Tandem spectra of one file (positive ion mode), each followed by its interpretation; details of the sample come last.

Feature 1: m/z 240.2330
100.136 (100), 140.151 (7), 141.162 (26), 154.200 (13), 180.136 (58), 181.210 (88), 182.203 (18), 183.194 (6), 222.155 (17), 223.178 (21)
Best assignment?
Ion formula probably C15H30NO+. A better scan would help confirm this. RT 30.9 min.

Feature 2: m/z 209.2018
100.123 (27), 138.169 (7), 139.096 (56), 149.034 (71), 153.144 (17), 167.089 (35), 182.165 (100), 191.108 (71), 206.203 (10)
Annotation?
Reads as siloxane background ion. A better scan would help confirm this. RT 31.2 min.

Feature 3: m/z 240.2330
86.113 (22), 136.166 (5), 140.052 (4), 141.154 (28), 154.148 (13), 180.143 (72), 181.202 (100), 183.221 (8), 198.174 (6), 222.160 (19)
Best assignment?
Ion formula probably C15H30NO+. A better scan would help confirm this. RT 31.3 min.

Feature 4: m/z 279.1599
149.024 (100) [C8H5O3+], 279.157 (6) [C16H23O4+ (precursor)]
What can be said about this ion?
Ion C16H23O4+, likely [M+H]+ of C16H22O4; structure open. Likely class: Benzene and substituted derivatives. RT 31.3 min.
Structure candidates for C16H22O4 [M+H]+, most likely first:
Dibutyl phthalate, CCCCOC(=O)c1ccccc1C(=O)OCCCC, p=0.30
Diisobutyl phthalate, CC(C)COC(=O)c1ccccc1C(=O)OCC(C)C, p=0.06
Octyl hydrogen phthalate, CCCCCCCCOC(=O)c1ccccc1C(=O)O, p=0.06
none of these, p=0.58

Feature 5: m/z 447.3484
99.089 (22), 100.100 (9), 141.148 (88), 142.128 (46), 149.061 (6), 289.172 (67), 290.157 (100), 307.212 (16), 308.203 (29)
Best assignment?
Ion formula probably C28H47O4+. A better scan would help confirm this. Much of the strong signal is not assigned to this ion. RT 31.4 min.

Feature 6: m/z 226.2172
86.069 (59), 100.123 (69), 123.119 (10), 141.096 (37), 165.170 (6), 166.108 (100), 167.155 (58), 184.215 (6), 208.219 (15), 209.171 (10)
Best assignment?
Ion formula probably C14H28NO+. A better scan would help confirm this. RT 31.4 min.

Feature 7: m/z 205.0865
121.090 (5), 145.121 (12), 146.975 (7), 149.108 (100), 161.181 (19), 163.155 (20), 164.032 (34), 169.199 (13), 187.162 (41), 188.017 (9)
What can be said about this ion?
Ion formula probably C12H13O3+. A better scan would help confirm this. Much of the strong signal is not assigned to this ion. RT 31.4 min.

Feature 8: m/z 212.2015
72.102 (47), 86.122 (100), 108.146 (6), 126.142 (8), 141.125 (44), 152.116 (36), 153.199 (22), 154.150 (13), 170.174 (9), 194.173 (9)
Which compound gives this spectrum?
Ion formula probably C13H26NO+. A better scan would help confirm this. RT 31.5 min.

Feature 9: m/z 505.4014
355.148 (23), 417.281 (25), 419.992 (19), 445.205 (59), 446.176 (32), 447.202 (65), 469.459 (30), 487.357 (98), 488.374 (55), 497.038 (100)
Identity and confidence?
Ion formula probably C30H53N2O4+. A better scan would help confirm this. RT 31.6 min.

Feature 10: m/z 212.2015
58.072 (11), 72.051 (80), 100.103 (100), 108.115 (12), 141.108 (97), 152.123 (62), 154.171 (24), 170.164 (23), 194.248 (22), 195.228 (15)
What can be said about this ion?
Ion formula probably C13H26NO+. A better scan would help confirm this. RT 31.7 min.

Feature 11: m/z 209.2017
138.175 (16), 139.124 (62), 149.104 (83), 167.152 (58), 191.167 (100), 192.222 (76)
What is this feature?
Ion formula probably C13H25N2+. RT 31.8 min.

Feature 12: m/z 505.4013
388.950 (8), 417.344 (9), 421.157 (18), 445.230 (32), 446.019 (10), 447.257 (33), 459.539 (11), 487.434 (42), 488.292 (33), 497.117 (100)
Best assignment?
Ion formula probably C30H53N2O4+. A better scan would help confirm this. RT 31.8 min.

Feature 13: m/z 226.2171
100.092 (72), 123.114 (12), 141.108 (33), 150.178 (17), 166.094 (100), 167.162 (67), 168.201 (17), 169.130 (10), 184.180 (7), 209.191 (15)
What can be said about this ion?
Ion formula probably C14H28NO+. A better scan would help confirm this. RT 31.8 min.

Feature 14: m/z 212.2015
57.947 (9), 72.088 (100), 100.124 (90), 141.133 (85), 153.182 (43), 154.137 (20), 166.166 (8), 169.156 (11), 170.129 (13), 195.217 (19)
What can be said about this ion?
Ion formula probably C13H26NO+. RT 31.8 min.

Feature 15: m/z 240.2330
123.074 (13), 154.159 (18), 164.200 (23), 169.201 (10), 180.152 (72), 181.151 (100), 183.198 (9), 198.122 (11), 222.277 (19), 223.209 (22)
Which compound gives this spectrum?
Ion formula probably C15H30NO+. A better scan would help confirm this. RT 31.9 min.

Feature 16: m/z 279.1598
149.024 (100) [C8H5O3+], 279.157 (5) [C16H23O4+ (precursor)]
What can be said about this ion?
Ion C16H23O4+, likely [M+H]+ of C16H22O4; structure open. Likely class: Benzene and substituted derivatives. RT 32.1 min.
Structure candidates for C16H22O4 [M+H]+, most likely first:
Dibutyl phthalate, CCCCOC(=O)c1ccccc1C(=O)OCCCC, p=0.30
Diisobutyl phthalate, CC(C)COC(=O)c1ccccc1C(=O)OCC(C)C, p=0.07
Octyl hydrogen phthalate, CCCCCCCCOC(=O)c1ccccc1C(=O)O, p=0.06
none of these, p=0.57

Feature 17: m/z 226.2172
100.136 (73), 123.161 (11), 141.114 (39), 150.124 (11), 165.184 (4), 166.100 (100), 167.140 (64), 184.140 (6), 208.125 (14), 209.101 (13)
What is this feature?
Ion formula probably C14H28NO+. A better scan would help confirm this. RT 32.2 min.

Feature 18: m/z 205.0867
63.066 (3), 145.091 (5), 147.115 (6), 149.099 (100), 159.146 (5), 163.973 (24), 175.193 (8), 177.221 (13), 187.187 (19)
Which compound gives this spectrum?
Ion formula probably C12H13O3+. A better scan would help confirm this. Much of the strong signal is not assigned to this ion. RT 32.3 min.

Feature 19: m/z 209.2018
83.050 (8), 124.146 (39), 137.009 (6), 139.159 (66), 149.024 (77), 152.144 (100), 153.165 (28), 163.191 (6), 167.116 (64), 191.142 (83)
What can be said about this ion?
Ion formula probably C13H25N2+. RT 32.4 min.

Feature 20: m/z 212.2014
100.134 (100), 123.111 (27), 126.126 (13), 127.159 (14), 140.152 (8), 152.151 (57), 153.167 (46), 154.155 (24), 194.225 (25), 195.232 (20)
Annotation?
Ion formula probably C13H26NO+. A better scan would help confirm this. RT 32.4 min.

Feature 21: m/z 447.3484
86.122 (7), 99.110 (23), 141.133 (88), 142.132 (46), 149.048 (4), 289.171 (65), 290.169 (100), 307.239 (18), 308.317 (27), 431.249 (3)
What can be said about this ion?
Ion formula probably C28H47O4+. A better scan would help confirm this. Much of the strong signal is not assigned to this ion. RT 32.6 min.

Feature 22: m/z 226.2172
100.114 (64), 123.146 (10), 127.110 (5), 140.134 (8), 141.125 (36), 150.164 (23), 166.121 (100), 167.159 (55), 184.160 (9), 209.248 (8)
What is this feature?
Ion formula probably C14H28NO+. A better scan would help confirm this. RT 32.6 min.

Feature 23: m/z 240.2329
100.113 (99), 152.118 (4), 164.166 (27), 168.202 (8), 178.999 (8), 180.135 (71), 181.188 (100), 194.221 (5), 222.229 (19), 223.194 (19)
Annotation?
Ion formula probably C15H30NO+. A better scan would help confirm this. RT 32.7 min.

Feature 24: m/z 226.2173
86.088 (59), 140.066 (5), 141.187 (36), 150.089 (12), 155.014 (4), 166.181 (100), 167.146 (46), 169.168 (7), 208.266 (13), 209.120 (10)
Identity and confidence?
Ion formula probably C14H28NO+. A better scan would help confirm this. RT 32.8 min.

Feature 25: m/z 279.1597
149.024 (100) [C8H5O3+], 279.156 (9)
Annotation?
Ion C16H23O4+, likely [M+H]+ of C16H22O4; structure open. Likely class: Benzene and substituted derivatives. RT 32.9 min.
Structure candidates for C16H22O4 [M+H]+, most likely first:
Dibutyl phthalate, CCCCOC(=O)c1ccccc1C(=O)OCCCC, p=0.30
Octyl hydrogen phthalate, CCCCCCCCOC(=O)c1ccccc1C(=O)O, p=0.07
Diisobutyl phthalate, CC(C)COC(=O)c1ccccc1C(=O)OCC(C)C, p=0.07
none of these, p=0.56

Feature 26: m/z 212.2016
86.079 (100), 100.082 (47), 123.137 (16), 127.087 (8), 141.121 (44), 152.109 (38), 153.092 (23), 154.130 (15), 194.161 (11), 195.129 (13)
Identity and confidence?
Ion formula probably C13H26NO+. A better scan would help confirm this. RT 33.0 min.

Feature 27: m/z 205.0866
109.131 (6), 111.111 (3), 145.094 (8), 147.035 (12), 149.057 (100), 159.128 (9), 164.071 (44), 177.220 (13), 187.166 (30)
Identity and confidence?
Ion formula probably C12H13O3+. A better scan would help confirm this. Much of the strong signal is not assigned to this ion. RT 33.0 min.

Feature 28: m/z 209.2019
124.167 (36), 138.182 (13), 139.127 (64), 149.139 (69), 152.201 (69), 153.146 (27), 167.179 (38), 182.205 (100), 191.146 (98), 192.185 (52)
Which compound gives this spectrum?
Ion formula probably C13H25N2+. A better scan would help confirm this. RT 33.1 min.

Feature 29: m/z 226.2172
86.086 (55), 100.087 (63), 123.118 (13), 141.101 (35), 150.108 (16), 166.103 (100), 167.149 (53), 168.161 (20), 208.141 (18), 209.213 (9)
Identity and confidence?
Ion formula probably C14H28NO+. A better scan would help confirm this. RT 33.1 min.

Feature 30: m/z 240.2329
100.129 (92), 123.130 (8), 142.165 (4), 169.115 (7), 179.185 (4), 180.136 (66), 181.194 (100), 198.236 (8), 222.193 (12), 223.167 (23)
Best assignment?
Ion formula probably C15H30NO+. A better scan would help confirm this. RT 33.2 min.

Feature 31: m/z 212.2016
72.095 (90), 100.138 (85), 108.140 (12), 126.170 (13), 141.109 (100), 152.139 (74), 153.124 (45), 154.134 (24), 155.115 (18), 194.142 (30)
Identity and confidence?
Ion formula probably C13H26NO+. A better scan would help confirm this. RT 33.4 min.

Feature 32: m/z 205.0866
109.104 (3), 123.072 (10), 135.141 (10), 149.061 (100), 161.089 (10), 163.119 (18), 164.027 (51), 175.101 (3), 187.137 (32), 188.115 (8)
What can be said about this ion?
Ion formula probably C12H13O3+. A better scan would help confirm this. RT 33.4 min.

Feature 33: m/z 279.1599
149.024 (100) [C8H5O3+], 279.156 (6)
Which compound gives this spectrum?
Ion C16H23O4+, likely [M+H]+ of C16H22O4; structure open. Likely class: Benzene and substituted derivatives. RT 33.4 min.
Structure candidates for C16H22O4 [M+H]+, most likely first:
Dibutyl phthalate, CCCCOC(=O)c1ccccc1C(=O)OCCCC, p=0.30
Octyl hydrogen phthalate, CCCCCCCCOC(=O)c1ccccc1C(=O)O, p=0.07
Diisobutyl phthalate, CC(C)COC(=O)c1ccccc1C(=O)OCC(C)C, p=0.07
none of these, p=0.56

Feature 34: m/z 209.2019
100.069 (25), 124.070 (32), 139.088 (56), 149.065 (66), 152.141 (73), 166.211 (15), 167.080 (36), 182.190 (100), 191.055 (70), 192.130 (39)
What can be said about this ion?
Ion formula probably C13H25N2+. A better scan would help confirm this. RT 33.5 min.

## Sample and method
Acquired on: LTQ Velos ETD
Study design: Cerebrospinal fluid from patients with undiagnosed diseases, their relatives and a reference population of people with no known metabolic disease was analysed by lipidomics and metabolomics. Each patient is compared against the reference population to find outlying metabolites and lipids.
Method: LC-MS/MS lipidomics, positive mode
Run type: pooled QC
Project: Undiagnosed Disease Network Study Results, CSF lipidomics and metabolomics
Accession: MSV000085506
